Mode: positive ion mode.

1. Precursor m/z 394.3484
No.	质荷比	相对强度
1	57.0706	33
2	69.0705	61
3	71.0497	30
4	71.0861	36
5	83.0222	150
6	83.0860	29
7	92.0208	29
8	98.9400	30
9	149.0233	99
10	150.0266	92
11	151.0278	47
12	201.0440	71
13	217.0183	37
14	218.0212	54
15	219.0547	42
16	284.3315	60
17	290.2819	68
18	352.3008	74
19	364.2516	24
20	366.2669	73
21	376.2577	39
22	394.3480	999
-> By mass alone: 149.0233 C8H5O3+, 83.0860 C6H11+, 71.0861 C5H11+, 71.0497 C4H7O+, 69.0705 C5H9+, 57.0706 C4H9+. Often a marker: 149.0233 (phthalate); isomers are possible. It comes off at 407 s.

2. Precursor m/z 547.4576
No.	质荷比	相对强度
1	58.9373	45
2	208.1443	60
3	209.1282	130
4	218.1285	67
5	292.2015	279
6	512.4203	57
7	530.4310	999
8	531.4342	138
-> Likely formula C32H55N3O3 ([M+NH4]+, ion C32H59N4O3+). It comes off at 407 s.

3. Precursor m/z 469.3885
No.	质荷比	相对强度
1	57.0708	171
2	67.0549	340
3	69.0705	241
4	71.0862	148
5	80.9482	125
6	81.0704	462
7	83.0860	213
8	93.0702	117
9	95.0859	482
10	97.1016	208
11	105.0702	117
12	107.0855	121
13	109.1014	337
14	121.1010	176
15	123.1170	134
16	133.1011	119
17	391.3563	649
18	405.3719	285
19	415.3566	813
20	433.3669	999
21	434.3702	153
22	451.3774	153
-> Likely formula C28H52O5 ([M+H]+, ion C28H53O5+). Estimated probability 0.78. It comes off at 407 s.
Peaks: 57.0708 = C4H9+; 67.0549 = C5H7+; 69.0705 = C5H9+; 71.0862 = C5H11+; 81.0704 = C6H9+; 83.0860 = C6H11+; 93.0702 = C7H9+; 95.0859 = C7H11+; 97.1016 = C7H13+; 105.0702 = C8H9+; 107.0855 = C8H11+; 109.1014 = C8H13+; 121.1010 = C9H13+; 123.1170 = C9H15+; 133.1011 = C10H13+

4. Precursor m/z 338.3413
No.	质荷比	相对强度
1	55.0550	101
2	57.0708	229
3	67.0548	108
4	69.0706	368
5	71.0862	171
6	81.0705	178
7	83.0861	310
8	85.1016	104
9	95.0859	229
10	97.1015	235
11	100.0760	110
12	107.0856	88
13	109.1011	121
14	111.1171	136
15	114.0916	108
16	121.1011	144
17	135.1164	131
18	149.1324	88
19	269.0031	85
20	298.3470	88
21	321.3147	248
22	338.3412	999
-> Tentatively the lipid FA 22:1 amide (C22H43NO, [M+H]+). Estimated probability 0.57. It comes off at 408 s.
Peaks: 55.0550 = C4H7+; 57.0708 = C4H9+; 67.0548 = C5H7+; 69.0706 = C5H9+; 71.0862 = C5H11+; 81.0705 = C6H9+; 83.0861 = C6H11+; 85.1016 = C6H13+; 95.0859 = C7H11+; 97.1015 = C7H13+; 100.0760 = C5H10NO+; 107.0856 = C8H11+; 109.1011 = C8H13+; 111.1171 = C8H15+; 114.0916 = C6H12NO+; 121.1011 = C9H13+; 135.1164 = C10H15+; 149.1324 = C11H17+; 338.3412 = precursor

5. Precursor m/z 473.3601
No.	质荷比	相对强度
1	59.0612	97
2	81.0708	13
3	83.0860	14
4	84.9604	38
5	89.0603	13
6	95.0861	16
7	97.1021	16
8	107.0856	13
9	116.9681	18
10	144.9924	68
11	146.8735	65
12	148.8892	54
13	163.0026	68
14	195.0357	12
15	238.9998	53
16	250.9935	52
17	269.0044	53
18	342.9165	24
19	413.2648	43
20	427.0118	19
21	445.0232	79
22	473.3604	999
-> Composition C28H50NaO4+; not identified further. This ion alone may not settle the call. It comes off at 408 s.

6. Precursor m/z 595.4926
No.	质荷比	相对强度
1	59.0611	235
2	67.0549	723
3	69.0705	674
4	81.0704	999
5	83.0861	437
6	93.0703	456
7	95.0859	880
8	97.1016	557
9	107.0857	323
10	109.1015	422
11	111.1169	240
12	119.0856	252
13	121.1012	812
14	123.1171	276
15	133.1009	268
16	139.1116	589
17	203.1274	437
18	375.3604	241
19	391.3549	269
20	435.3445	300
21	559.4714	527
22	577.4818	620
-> Tentative composition C36H67O6+. It comes off at 408 s.
Peaks: 67.0549 = C5H7+; 69.0705 = C5H9+; 81.0704 = C6H9+; 83.0861 = C6H11+; 93.0703 = C7H9+; 95.0859 = C7H11+; 97.1016 = C7H13+; 107.0857 = C8H11+; 109.1015 = C8H13+; 111.1169 = C8H15+; 119.0856 = C9H11+; 121.1012 = C9H13+; 123.1171 = C9H15+; 133.1009 = C10H13+; 139.1116 = C9H15O+; 203.1274 = C10H19O4+

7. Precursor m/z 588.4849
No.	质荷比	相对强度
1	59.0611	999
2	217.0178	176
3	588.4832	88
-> Tentative composition C34H62N5O3+. This ion alone may not settle the call. Estimated probability 0.77. It comes off at 409 s.
Peaks: 59.0611 = C2H7N2+; 588.4832 = precursor

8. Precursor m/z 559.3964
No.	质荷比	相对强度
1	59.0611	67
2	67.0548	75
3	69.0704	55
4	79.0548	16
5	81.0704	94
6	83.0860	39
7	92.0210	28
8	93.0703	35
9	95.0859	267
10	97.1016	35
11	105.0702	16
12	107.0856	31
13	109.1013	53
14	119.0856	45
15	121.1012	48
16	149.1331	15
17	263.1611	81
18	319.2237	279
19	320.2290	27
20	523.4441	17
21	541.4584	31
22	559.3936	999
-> By mass alone: 149.1331 C11H17+, 121.1012 C9H13+, 119.0856 C9H11+, 109.1013 C8H13+, 107.0856 C8H11+, 105.0702 C8H9+, 97.1016 C7H13+, 95.0859 C7H11+, 93.0703 C7H9+, 83.0860 C6H11+, 81.0704 C6H9+, 79.0548 C6H7+, 69.0704 C5H9+, 67.0548 C5H7+. Formula candidates: C29H55N2O8+ 0.17. It comes off at 409 s.

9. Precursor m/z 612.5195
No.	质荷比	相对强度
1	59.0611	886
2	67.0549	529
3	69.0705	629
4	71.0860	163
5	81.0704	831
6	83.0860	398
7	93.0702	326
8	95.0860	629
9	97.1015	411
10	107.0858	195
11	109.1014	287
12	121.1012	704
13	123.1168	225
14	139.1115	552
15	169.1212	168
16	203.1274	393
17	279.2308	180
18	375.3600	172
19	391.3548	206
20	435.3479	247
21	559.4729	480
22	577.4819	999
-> Tentative composition C36H70NO6+. Estimated probability 0.53. It comes off at 410 s.
Peaks: 67.0549 = C5H7+; 69.0705 = C5H9+; 71.0860 = C5H11+; 81.0704 = C6H9+; 83.0860 = C6H11+; 93.0702 = C7H9+; 95.0860 = C7H11+; 97.1015 = C7H13+; 107.0858 = C8H11+; 109.1014 = C8H13+; 121.1012 = C9H13+; 123.1168 = C9H15+; 139.1115 = C9H15O+; 203.1274 = C10H19O4+; 559.4729 = C36H63O4+ (2 H2O + NH3 lost)

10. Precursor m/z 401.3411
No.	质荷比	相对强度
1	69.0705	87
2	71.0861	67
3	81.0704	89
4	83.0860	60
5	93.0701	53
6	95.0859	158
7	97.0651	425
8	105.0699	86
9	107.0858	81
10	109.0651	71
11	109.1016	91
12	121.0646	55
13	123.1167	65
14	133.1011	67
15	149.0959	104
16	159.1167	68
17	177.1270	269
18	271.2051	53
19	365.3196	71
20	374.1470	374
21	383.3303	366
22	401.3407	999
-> Likely formula C27H44O2 ([M+H]+, ion C27H45O2+). Class: Steroids and steroid derivatives. Estimated probability 0.90. It comes off at 410 s.
Peaks: 69.0705 = C5H9+; 71.0861 = C5H11+; 81.0704 = C6H9+; 83.0860 = C6H11+; 93.0701 = C7H9+; 95.0859 = C7H11+; 97.0651 = C6H9O+; 105.0699 = C8H9+; 107.0858 = C8H11+; 109.0651 = C7H9O+; 109.1016 = C8H13+; 121.0646 = C8H9O+; 123.1167 = C9H15+; 133.1011 = C10H13+; 149.0959 = C10H13O+; 159.1167 = C12H15+; 177.1270 = C12H17O+; 401.3407 = precursor
Structure candidates for C27H44O2 [M+H]+, most likely first: 0.24 7-alpha-hydroxy-4-cholesten-3-one, CC(C)CCCC(C)C1CCC2C3C(O)CC4=CC(=O)CCC4(C)C3CCC12C; 0.05 CC(C)CCCC(C)C1CCC2C3CCC4=CC(=O)CC(O)C4(C)C3CCC12C; 0.05 cholesta-5,7-dien-3beta,4beta-diol, CC(C)CCCC(C)C1CCC2C3=CC=C4C(O)C(O)CCC4(C)C3CCC21C; 0.04 CC(C)CCCC(C)C1CCC2C3CCC4(O)C=CC(=O)CC4(C)C3CCC12C; 0.62 none of these

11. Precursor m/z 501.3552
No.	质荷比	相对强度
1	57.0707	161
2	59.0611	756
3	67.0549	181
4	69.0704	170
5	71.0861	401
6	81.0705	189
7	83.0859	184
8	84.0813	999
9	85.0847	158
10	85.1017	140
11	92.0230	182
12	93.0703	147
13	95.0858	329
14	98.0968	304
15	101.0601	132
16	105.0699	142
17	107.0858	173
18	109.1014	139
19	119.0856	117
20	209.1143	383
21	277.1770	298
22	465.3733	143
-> By mass alone: 119.0856 C9H11+, 109.1014 C8H13+, 107.0858 C8H11+, 105.0699 C8H9+, 101.0601 C5H9O2+, 98.0968 C6H12N+, 95.0858 C7H11+, 93.0703 C7H9+, 85.1017 C6H13+, 84.0813 C5H10N+, 83.0859 C6H11+, 81.0705 C6H9+, 71.0861 C5H11+, 69.0704 C5H9+, 67.0549 C5H7+. Often a marker: 84.0813 (lysine or pipecolate immonium); isomers are possible. It comes off at 410 s.

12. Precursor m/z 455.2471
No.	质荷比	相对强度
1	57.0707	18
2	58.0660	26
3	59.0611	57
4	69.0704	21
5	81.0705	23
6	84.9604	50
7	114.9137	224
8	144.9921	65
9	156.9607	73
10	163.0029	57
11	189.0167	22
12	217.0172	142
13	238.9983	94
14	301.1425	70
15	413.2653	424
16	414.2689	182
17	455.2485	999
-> By mass alone: 81.0705 C6H9+, 69.0704 C5H9+. It comes off at 410 s.

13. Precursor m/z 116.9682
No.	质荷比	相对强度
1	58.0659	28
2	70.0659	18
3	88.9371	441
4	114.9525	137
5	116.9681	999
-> Likely inorganic or metal-containing ion. Estimated probability 0.80. It comes off at 411 s.

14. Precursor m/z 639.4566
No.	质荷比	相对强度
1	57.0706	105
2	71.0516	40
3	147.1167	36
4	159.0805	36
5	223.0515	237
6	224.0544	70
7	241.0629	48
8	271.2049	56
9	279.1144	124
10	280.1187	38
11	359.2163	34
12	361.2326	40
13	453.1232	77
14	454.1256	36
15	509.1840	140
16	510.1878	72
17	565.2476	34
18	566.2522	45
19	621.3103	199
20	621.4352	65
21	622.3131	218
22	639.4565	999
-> By mass alone: 159.0805 C11H11O+, 147.1167 C11H15+. It comes off at 411 s.

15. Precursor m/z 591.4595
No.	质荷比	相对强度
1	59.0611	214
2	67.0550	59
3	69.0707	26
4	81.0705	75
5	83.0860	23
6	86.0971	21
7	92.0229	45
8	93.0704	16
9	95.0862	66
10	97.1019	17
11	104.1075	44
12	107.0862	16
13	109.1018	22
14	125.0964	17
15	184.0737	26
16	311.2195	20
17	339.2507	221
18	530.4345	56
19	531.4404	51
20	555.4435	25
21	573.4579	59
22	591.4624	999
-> Tentative composition C34H64NaO6+. Estimated probability 0.56. It comes off at 411 s.
Peaks: 67.0550 = C5H7+; 69.0707 = C5H9+; 81.0705 = C6H9+; 83.0860 = C6H11+; 93.0704 = C7H9+; 95.0862 = C7H11+; 97.1019 = C7H13+; 107.0862 = C8H11+; 109.1018 = C8H13+; 125.0964 = C8H13O+; 184.0737 = C9H12O4+•; 311.2195 = C16H32NaO4+; 339.2507 = C18H36NaO4+; 531.4404 = C32H60NaO4+ (C2H4O2 lost); 591.4624 = precursor

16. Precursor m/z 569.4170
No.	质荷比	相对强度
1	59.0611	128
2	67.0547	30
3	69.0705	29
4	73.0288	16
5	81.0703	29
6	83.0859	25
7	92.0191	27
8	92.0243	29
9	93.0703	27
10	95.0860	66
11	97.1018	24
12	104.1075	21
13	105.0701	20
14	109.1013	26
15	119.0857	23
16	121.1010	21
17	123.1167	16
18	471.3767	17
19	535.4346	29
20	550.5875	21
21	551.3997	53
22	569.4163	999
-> By mass alone: 123.1167 C9H15+, 121.1010 C9H13+, 119.0857 C9H11+, 109.1013 C8H13+, 105.0701 C8H9+, 104.1075 C5H14NO+, 97.1018 C7H13+, 95.0860 C7H11+, 93.0703 C7H9+, 92.0243 C4H2N3+, 83.0859 C6H11+, 81.0703 C6H9+, 73.0288 C3H5O2+, 69.0705 C5H9+, 67.0547 C5H7+. Often a marker: 104.1075 (choline); isomers are possible. It comes off at 411 s.

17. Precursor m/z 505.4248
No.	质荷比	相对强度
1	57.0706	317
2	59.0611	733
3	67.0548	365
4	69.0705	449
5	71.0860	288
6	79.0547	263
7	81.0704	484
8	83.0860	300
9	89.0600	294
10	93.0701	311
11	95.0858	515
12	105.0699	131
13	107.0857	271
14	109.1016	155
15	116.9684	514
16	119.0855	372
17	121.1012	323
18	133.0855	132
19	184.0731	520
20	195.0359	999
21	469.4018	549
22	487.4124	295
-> By mass alone: 121.1012 C9H13+, 119.0855 C9H11+, 109.1016 C8H13+, 107.0857 C8H11+, 105.0699 C8H9+, 95.0858 C7H11+, 93.0701 C7H9+, 89.0600 C4H9O2+, 83.0860 C6H11+, 81.0704 C6H9+, 79.0547 C6H7+, 71.0860 C5H11+, 69.0705 C5H9+, 67.0548 C5H7+, 57.0706 C4H9+. Often a marker: 89.0600 (polyethylene glycol unit); isomers are possible. It comes off at 411 s.

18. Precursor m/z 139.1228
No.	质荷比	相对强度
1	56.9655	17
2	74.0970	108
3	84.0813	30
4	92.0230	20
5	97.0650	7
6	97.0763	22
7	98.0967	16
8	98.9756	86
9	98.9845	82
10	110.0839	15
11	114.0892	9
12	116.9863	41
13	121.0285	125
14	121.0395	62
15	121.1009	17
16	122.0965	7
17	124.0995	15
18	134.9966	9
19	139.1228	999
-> Tentative composition C8H15N2+. This spectrum alone may not be enough to confirm it. It comes off at 412 s.

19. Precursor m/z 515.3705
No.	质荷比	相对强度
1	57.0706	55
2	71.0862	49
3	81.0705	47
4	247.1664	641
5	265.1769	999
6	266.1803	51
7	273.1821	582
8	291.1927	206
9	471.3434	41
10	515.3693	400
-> Likely formula C30H52O5 ([M+Na]+, ion C30H52NaO5+). It comes off at 412 s.

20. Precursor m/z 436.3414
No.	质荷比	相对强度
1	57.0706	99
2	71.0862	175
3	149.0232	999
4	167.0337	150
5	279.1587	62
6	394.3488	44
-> Likely formula C26H42O4 ([M+NH4]+, ion C26H46NO4+). Class: Benzene and substituted derivatives. Estimated probability 0.91. It comes off at 412 s.
Peaks: 57.0706 = C4H9+; 71.0862 = C5H11+; 149.0232 = C8H5O3+; 167.0337 = C8H7O4+
Structure candidates for C26H42O4 [M+NH4]+, most likely first: 0.11 Dinonyl phthalate, CCCCCCCCCOC(=O)c1ccccc1C(=O)OCCCCCCCCC; 0.05 Octyl decyl phthalate, CCCCCCCCCCOC(=O)c1ccccc1C(=O)OCCCCCCCC; 0.04 1-O-heptyl 2-O-undecyl benzene-1,2-dicarboxylate, CCCCCCCCCCCOC(=O)c1ccccc1C(=O)OCCCCCCC; 0.03 bis(2-ethylheptyl) benzene-1,2-dicarboxylate, CCCCCC(CC)COC(=O)c1ccccc1C(=O)OCC(CC)CCCCC; 0.77 none of these

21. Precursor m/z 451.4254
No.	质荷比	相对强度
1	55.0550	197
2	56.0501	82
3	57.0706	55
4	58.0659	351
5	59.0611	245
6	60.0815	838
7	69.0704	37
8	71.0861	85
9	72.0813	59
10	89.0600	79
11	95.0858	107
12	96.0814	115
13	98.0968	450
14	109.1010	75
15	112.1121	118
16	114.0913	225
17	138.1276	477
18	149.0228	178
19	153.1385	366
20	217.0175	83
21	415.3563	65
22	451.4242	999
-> By mass alone: 138.1276 C9H16N+, 114.0913 C6H12NO+, 112.1121 C7H14N+, 109.1010 C8H13+, 98.0968 C6H12N+, 96.0814 C6H10N+, 95.0858 C7H11+, 89.0600 C4H9O2+, 72.0813 C4H10N+, 71.0861 C5H11+, 56.0501 C3H6N+. It comes off at 414 s.

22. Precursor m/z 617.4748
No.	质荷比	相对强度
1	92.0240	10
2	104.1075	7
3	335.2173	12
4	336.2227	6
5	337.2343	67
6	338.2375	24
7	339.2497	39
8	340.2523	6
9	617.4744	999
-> Tentative composition C36H66NaO6+. This scan alone may not settle the call. It comes off at 414 s.

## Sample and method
Sample origin: Homo sapiens
Acquired on: Q-Exactive MS
Study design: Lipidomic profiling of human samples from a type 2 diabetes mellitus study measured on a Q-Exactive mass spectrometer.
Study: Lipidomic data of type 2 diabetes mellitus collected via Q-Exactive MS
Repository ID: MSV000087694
